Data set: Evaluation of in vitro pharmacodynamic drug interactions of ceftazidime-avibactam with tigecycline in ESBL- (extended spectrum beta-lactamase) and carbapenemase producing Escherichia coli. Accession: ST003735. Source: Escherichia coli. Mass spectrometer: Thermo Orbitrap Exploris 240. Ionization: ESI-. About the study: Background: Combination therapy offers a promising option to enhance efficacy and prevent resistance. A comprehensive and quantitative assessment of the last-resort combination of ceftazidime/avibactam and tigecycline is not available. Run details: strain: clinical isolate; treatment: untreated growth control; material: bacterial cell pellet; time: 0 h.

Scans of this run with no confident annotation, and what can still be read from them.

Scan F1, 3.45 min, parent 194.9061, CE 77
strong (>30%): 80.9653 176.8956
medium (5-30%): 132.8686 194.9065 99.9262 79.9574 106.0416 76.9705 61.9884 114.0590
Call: Likely inorganic or metal-containing ion. The spectrum may be mixed.

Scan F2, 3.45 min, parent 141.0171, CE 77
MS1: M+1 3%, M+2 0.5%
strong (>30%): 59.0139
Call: Ion formula probably C4H6NaO4-. Another ion of the same compound would help confirm this.
Fragment ions: m/z 59.0139 C2H3O2- loss of C2H3NaO2

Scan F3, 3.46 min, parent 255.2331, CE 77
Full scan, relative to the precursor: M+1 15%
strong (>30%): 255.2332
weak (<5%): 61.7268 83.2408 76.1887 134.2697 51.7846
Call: Ion formula probably C16H31O2-. A better scan would help confirm this.
